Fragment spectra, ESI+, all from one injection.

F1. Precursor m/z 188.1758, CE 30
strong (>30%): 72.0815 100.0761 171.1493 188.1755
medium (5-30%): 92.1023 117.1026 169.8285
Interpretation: Tentatively N1-Acetylspermidine, CC(=O)NCCCNCCCCN (C9H21N3O, [M+H]+). Class: Carboximidic acids and derivatives. Retention time: 0.9 min.
Assigned peaks: 188.1755 precursor; 171.1493 C9H19N2O+; 117.1026 C5H13N2O+; 100.0761 C5H10NO+; 72.0815 C4H10N+
Structure candidates for C9H21N3O [M+H]+, most likely first: N1-Acetylspermidine, CC(=O)NCCCNCCCCN, p=51%; N8-Acetylspermidine, CC(=O)NCCCCNCCCN, p=6%; none of these, p=43%

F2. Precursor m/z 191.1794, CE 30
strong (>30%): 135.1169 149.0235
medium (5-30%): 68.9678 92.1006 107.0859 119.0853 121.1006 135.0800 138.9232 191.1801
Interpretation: Tentative composition C14H23+. This spectrum alone may not be enough to confirm it. The spectrum may be mixed. Retention time: 1.0 min.

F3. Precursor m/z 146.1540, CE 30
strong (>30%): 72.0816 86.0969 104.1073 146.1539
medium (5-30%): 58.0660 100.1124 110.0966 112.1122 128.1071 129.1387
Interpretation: C8H20NO+; most likely C8H19NO as [M+H]+. No structure assigned. Class: Organonitrogen compounds. The spectrum may be mixed. Retention time: 1.0 min.
Assigned peaks: 146.1539 precursor; 112.1122 C7H14N+; 104.1073 C5H14NO+; 100.1124 C6H14N+; 86.0969 C5H12N+; 72.0816 C4H10N+; 58.0660 C3H8N+

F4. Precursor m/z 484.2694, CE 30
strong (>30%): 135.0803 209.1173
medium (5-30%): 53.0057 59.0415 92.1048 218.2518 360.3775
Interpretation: Tentative composition C28H38NO6+. Another ion of the same compound would help confirm this. Retention time: 1.0 min.
Assigned peaks: 209.1173 C12H17O3+; 135.0803 C9H11O+

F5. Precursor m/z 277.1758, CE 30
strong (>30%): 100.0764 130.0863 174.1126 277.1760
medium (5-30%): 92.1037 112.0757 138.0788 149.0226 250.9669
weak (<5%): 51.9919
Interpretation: Tentative composition C12H25N2O5+. Retention time: 1.0 min.
Assigned peaks: 277.1760 precursor; 174.1126 C8H16NO3+; 130.0863 C6H12NO2+; 112.0757 C6H10NO+; 100.0764 C5H10NO+

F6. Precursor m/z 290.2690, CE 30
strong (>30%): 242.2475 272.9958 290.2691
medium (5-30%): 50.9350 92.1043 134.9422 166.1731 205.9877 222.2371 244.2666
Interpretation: Tentative composition C16H36NO3+. Some main peaks are unassigned, so the spectrum may be mixed. Retention time: 1.0 min.

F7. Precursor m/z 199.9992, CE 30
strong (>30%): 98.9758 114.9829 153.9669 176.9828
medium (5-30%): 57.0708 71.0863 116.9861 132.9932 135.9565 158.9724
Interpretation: Reads as inorganic or metal-containing ion. The spectrum may be mixed. Retention time: 1.0 min.

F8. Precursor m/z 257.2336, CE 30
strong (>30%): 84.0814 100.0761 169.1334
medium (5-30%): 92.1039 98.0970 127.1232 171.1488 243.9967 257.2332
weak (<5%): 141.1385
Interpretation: C13H29N4O+; most likely C13H28N4O as [M+H]+. No structure assigned. Retention time: 1.0 min.
Assigned peaks: 257.2332 precursor; 171.1488 C9H19N2O+; 169.1334 C9H17N2O+; 141.1385 C8H17N2+; 127.1232 C7H15N2+; 100.0761 C5H10NO+; 98.0970 C6H12N+; 84.0814 C5H10N+

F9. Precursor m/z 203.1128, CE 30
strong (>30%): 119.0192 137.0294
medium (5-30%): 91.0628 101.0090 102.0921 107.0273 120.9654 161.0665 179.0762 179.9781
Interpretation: Reads as magnesium adduct ion (MgC8H19O4+). The spectrum may be mixed. Retention time: 1.0 min.

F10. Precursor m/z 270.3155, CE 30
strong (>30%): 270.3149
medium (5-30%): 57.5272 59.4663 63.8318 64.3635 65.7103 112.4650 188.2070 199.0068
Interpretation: Tentative composition C18H40N+. A better scan would help confirm this. Some main peaks are unassigned, so the spectrum may be mixed. Retention time: 1.0 min.

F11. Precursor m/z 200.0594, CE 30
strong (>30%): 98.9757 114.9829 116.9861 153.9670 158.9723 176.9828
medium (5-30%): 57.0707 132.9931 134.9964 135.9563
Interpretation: Reads as calcium adduct ion (CaC8H13N2Na+). The spectrum may be mixed. Retention time: 1.0 min.

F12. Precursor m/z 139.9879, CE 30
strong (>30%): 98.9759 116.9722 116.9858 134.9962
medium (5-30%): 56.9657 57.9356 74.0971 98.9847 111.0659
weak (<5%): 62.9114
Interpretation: Reads as inorganic or metal-containing ion. The spectrum may be mixed. Retention time: 1.0 min.

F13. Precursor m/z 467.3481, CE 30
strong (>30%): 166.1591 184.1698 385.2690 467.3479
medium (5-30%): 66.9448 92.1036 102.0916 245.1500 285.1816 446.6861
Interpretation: Small ions: 166.1591 C11H20N+, 102.0916 C5H12NO+. Retention time: 1.0 min.

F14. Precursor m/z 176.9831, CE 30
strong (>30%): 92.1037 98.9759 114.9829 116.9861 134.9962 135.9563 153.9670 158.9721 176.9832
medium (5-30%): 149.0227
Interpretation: Reads as inorganic or metal-containing ion. The spectrum may be mixed. Retention time: 1.1 min.

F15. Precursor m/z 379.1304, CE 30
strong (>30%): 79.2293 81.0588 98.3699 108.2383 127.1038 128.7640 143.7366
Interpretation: Ion formula C21H24KO4+; adduct and structure open. Another ion of the same compound would help confirm this. Some main peaks are unassigned, so the spectrum may be mixed. Retention time: 1.1 min.

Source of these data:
Organism: Homo sapiens
Instrument: Thermo Q Exactive Orbitrap
Method: lipidomics, positive mode
Extract: MeOH:MeCN:H2O (5:3:2)
Material: cultured CD34+-derived reticulocytes
Dataset: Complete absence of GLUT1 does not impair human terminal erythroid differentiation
